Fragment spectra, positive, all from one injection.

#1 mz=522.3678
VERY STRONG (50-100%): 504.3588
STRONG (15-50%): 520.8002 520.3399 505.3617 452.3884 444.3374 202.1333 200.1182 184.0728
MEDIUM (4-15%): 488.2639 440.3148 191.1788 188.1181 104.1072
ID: Precursor loses H2O to 504.3588. Small ions: 104.1072 C5H14NO+. tR 9.3 min.

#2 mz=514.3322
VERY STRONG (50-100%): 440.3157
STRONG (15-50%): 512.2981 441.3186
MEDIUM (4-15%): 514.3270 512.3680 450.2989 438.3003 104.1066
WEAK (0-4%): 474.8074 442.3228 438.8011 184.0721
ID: Candidate ion formulas, none certain: C27H49NO6P+ 0.09. Small ions: 104.1066 C5H14NO+. tR 9.4 min.

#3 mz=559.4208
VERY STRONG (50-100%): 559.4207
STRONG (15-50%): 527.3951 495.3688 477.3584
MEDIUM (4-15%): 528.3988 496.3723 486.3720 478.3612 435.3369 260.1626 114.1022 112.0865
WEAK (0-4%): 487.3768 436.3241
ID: Precursor loses CH4O to 527.3951. tR 9.5 min.

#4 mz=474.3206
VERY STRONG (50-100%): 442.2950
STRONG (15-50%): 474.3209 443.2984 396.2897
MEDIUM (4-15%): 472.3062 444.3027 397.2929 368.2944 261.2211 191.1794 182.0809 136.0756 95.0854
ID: C28H44NO5+; most likely C28H43NO5 as [M+H]+. No structure assigned. tR 9.5 min.
Peak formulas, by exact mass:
  95.0854 = C7H11+
  136.0756 = C8H10NO+
  182.0809 = C9H12NO3+
  261.2211 = C18H29O+
  368.2944 = C25H38NO+
  396.2897 = C26H38NO2+
  442.2950 = C27H40NO4+
  474.3209 = C28H44NO5+ (precursor)

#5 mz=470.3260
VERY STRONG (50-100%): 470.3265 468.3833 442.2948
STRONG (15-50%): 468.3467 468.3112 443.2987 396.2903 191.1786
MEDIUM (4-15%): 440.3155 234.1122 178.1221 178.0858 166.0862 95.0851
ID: Precursor loses C2H4 to 442.2948, CH2O to 440.3155. Small ions: 95.0851 C7H11+. tR 9.6 min.

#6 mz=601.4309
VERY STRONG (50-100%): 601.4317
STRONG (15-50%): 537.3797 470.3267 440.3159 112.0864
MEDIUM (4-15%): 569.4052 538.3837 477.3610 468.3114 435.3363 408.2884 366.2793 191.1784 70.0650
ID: Precursor loses CH4O to 569.4052. Small ions: 70.0650 C4H8N+. Commonly read as 70.0650 (proline immonium), though other structures fit. tR 9.6 min.

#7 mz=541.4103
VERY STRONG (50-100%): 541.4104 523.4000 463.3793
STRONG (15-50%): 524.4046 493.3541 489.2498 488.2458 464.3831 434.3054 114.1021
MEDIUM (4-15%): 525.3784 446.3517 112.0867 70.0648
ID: C32H53N4O3+; most likely C32H52N4O3 as [M+H]+. No structure assigned. tR 9.7 min.
Peak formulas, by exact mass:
  70.0648 = C4H8N+
  112.0867 = C5H10N3+
  114.1021 = C5H12N3+
  434.3054 = C29H40NO2+
  446.3517 = C30H44N3+
  463.3793 = C30H47N4+
  493.3541 = C30H45N4O2+
  523.4000 = C32H51N4O2+
  525.3784 = C31H49N4O3+
  541.4104 = C32H53N4O3+ (precursor)

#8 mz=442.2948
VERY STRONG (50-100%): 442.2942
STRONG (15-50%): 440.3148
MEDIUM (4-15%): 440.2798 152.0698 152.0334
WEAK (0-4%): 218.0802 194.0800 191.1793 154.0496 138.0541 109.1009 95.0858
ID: Small ions: 109.1009 C8H13+, 95.0858 C7H11+. tR 9.7 min.

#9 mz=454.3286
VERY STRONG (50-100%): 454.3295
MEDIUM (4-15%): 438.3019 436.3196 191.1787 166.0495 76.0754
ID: Best ion formula, uncertain: C29H44NO3+. This scan alone may not settle the call. tR 9.7 min.
Peak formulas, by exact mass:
  76.0754 = C3H10NO+
  166.0495 = C8H8NO3+
  436.3196 = C29H42NO2+
  438.3019 = C28H40NO3+
  454.3295 = C29H44NO3+ (precursor)

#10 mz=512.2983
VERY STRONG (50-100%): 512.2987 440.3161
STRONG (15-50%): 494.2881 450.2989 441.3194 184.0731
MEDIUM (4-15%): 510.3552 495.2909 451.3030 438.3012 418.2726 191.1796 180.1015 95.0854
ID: Tentatively Borrelidin, CC1CC(C)CC(C)C(O)C(C#N)=CC=CCC(C2CCCC2C(=O)O)OC(=O)CC(O)C(C)C1 or a related isomer (C28H43NO6, [M+Na]+). tR 9.8 min.
Peak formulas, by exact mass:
  95.0854 = C7H11+
  180.1015 = C10H14NO2+
  184.0731 = C10H11NNaO+
  438.3012 = C28H40NO3+
  450.2989 = C27H41NNaO3+
  494.2881 = C28H41NNaO5+
  512.2987 = C28H43NNaO6+ (precursor)
Possible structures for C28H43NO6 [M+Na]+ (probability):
  Borrelidin, CC1CC(C)CC(C)C(O)C(C#N)=CC=CCC(C2CCCC2C(=O)O)OC(=O)CC(O)C(C)C1 0.21
  other 0.79

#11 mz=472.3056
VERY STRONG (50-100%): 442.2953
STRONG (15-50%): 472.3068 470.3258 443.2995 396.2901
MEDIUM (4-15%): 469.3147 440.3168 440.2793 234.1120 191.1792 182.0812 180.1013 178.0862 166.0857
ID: Best ion formula, uncertain: C28H42NO5+. This scan alone may not settle the call. tR 9.8 min.
Peak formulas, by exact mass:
  166.0857 = C9H12NO2+
  178.0862 = C10H12NO2+
  180.1013 = C10H14NO2+
  182.0812 = C9H12NO3+
  234.1120 = C13H16NO3+
  396.2901 = C26H38NO2+
  440.2793 = C27H38NO4+
  442.2953 = C27H40NO4+
  472.3068 = C28H42NO5+ (precursor)

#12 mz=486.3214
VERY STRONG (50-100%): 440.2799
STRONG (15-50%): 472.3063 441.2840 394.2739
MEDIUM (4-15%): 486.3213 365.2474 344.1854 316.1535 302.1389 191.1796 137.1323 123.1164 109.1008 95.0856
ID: C29H44NO5+; most likely C29H43NO5 as [M+H]+. No structure assigned. tR 9.9 min.
Peak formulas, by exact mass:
  95.0856 = C7H11+
  109.1008 = C8H13+
  123.1164 = C9H15+
  137.1323 = C10H17+
  302.1389 = C17H20NO4+
  316.1535 = C18H22NO4+
  344.1854 = C20H26NO4+
  365.2474 = C25H33O2+
  394.2739 = C26H36NO2+
  440.2799 = C27H38NO4+
  472.3063 = C28H42NO5+
  486.3213 = C29H44NO5+ (precursor)

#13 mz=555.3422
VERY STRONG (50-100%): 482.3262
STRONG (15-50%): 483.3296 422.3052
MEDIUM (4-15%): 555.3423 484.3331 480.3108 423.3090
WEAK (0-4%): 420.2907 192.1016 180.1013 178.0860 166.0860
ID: Best ion formula, uncertain: C32H47N2O6+. tR 9.9 min.
Peak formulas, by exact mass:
  422.3052 = C28H40NO2+
  480.3108 = C30H42NO4+
  482.3262 = C30H44NO4+
  555.3423 = C32H47N2O6+ (precursor)

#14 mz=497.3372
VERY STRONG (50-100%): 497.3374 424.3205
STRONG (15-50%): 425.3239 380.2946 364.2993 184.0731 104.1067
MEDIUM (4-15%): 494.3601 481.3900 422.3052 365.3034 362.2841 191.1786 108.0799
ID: Candidate ion formulas, none certain: C30H45N2O4+ 0.24. Precursor loses C2H5NO2 to 422.3052. Small ions: 104.1067 C5H14NO+. Commonly read as 104.1067 (choline), though other structures fit. tR 10.0 min.

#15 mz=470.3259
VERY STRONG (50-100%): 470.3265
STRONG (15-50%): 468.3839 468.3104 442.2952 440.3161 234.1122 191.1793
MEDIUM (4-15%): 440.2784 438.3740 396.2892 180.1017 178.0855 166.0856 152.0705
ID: Precursor loses C2H4 to 442.2952, CH2O to 440.3161. tR 10.1 min.

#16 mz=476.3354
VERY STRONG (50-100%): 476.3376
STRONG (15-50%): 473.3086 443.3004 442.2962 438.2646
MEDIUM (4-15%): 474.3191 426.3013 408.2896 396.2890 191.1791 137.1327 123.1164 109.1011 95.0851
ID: Best ion formula, uncertain: C28H46NO5+. tR 10.1 min.
Peak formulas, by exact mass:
  95.0851 = C7H11+
  109.1011 = C8H13+
  123.1164 = C9H15+
  137.1327 = C10H17+
  396.2890 = C26H38NO2+
  408.2896 = C27H38NO2+
  426.3013 = C27H40NO3+
  442.2962 = C27H40NO4+
  476.3376 = C28H46NO5+ (precursor)

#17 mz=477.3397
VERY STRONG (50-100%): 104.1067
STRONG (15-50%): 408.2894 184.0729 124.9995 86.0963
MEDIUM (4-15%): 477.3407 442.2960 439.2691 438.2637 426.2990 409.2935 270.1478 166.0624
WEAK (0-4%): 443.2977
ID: Small ions: 104.1067 C5H14NO+, 86.0963 C5H12N+. Commonly read as 104.1067 (choline), though other structures fit. tR 10.2 min.

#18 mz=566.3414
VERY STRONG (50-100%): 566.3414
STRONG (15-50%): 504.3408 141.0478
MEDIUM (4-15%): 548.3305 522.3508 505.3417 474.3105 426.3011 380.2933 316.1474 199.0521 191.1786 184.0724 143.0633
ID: Precursor loses H2O to 548.3305, CO2 to 522.3508. tR 10.3 min.

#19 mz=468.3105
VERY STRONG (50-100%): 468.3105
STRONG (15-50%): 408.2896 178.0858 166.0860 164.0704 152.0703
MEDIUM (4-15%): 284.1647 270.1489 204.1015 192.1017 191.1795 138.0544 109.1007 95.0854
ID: C29H42NO4+; most likely C29H41NO4 as [M+H]+. No structure assigned. Likely class: Prenol lipids. tR 10.4 min.
Peak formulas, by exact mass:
  95.0854 = C7H11+
  109.1007 = C8H13+
  138.0544 = C7H8NO2+
  152.0703 = C8H10NO2+
  164.0704 = C9H10NO2+
  166.0860 = C9H12NO2+
  178.0858 = C10H12NO2+
  192.1017 = C11H14NO2+
  204.1015 = C12H14NO2+
  270.1489 = C17H20NO2+
  284.1647 = C18H22NO2+
  408.2896 = C27H38NO2+
  468.3105 = C29H42NO4+ (precursor)

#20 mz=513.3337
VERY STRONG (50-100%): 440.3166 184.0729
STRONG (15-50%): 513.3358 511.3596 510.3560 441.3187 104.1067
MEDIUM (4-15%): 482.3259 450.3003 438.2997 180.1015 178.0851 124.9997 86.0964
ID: Precursor loses C2H5NO2 to 438.2997. Small ions: 104.1067 C5H14NO+, 86.0964 C5H12N+. Commonly read as 104.1067 (choline), though other structures fit. tR 10.4 min.

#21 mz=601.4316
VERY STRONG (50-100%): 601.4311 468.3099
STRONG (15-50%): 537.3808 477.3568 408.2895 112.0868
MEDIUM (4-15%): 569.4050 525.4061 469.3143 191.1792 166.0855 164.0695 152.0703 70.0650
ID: Precursor loses CH4O to 569.4050. Small ions: 70.0650 C4H8N+. tR 10.4 min.

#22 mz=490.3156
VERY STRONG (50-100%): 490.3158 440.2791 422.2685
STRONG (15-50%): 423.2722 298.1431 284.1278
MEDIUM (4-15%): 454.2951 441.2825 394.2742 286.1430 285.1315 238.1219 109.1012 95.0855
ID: C28H44NO6+; most likely C28H43NO6 as [M+H]+. No structure assigned. tR 10.5 min.
Peak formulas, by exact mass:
  95.0855 = C7H11+
  109.1012 = C8H13+
  238.1219 = C16H16NO+
  286.1430 = C17H20NO3+
  394.2742 = C26H36NO2+
  422.2685 = C27H36NO3+
  440.2791 = C27H38NO4+
  454.2951 = C28H40NO4+
  490.3158 = C28H44NO6+ (precursor)

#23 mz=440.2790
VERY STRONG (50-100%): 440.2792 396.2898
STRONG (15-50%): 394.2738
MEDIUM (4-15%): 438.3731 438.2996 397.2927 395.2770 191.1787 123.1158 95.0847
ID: Best ion formula, uncertain: C27H38NO4+. tR 10.7 min.
Peak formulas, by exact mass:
  95.0847 = C7H11+
  123.1158 = C9H15+
  394.2738 = C26H36NO2+
  396.2898 = C26H38NO2+
  440.2792 = C27H38NO4+ (precursor)

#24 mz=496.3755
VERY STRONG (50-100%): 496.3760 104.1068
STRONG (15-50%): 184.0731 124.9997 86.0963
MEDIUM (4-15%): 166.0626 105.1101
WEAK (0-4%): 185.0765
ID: Likely the lipid LPC O-17:0 (C25H54NO6P, [M+H]+). tR 10.9 min.
Peak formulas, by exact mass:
  86.0963 = C5H12N+
  104.1068 = C5H14NO+
  124.9997 = C2H6O4P+
  166.0626 = C5H13NO3P+
  184.0731 = C5H15NO4P+
  496.3760 = C25H55NO6P+ (precursor)

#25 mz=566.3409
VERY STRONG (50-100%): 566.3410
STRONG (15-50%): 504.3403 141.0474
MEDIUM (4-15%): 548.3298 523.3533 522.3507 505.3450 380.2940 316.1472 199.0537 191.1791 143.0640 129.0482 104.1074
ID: Precursor loses H2O to 548.3298, CO2 to 522.3507. Small ions: 104.1074 C5H14NO+. Commonly read as 104.1074 (choline), though other structures fit. tR 10.9 min.

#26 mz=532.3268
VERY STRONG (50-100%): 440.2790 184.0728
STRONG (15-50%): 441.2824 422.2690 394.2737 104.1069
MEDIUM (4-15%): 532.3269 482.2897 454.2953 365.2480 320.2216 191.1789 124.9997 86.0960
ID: Small ions: 104.1069 C5H14NO+, 86.0960 C5H12N+. Commonly read as 104.1069 (choline), though other structures fit. tR 11.1 min.

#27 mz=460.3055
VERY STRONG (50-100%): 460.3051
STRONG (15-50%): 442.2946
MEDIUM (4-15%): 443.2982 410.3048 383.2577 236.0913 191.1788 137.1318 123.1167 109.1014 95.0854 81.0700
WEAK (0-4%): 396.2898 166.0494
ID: Best ion formula, uncertain: C27H42NO5+. tR 11.2 min.
Peak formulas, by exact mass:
  81.0700 = C6H9+
  95.0854 = C7H11+
  109.1014 = C8H13+
  123.1167 = C9H15+
  137.1318 = C10H17+
  166.0494 = C8H8NO3+
  236.0913 = C12H14NO4+
  383.2577 = C25H35O3+
  396.2898 = C26H38NO2+
  442.2946 = C27H40NO4+
  460.3051 = C27H42NO5+ (precursor)

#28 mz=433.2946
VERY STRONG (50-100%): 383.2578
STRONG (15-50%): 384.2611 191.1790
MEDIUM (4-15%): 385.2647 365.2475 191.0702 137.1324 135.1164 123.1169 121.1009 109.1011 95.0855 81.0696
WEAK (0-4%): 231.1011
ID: C26H41O5+; most likely C26H40O5 as [M+H]+. No structure assigned. tR 11.2 min.
Peak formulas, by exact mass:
  81.0696 = C6H9+
  95.0855 = C7H11+
  109.1011 = C8H13+
  121.1009 = C9H13+
  123.1169 = C9H15+
  135.1164 = C10H15+
  137.1324 = C10H17+
  191.0702 = C11H11O3+
  365.2475 = C25H33O2+
  383.2578 = C25H35O3+

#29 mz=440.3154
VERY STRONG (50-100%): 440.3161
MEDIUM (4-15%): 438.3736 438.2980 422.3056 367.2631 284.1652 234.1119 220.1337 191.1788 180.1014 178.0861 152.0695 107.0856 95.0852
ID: C28H42NO3+; most likely C28H41NO3 as [M+H]+. No structure assigned. tR 11.2 min.
Peak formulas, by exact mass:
  95.0852 = C7H11+
  107.0856 = C8H11+
  152.0695 = C8H10NO2+
  178.0861 = C10H12NO2+
  180.1014 = C10H14NO2+
  220.1337 = C13H18NO2+
  234.1119 = C13H16NO3+
  284.1652 = C18H22NO2+
  367.2631 = C25H35O2+
  422.3056 = C28H40NO2+
  440.3161 = C28H42NO3+ (precursor)

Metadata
Sample origin: Hyrtios (sponge)
Study design: Marine sponges of many genera from several tropical locations were profiled by LC-MS/MS to study bromotyrosine alkaloids and their link to the microbiome. The design is observational, comparing sponge genera, with technical replicate injections per specimen.
This injection: method: C18 reversed phase, positive ESI, Bruker ImpactII Qq-TOF; extract: dichloromethane-methanol (1:1); setting: Solomon Islands; material: frozen sponge tissue
Data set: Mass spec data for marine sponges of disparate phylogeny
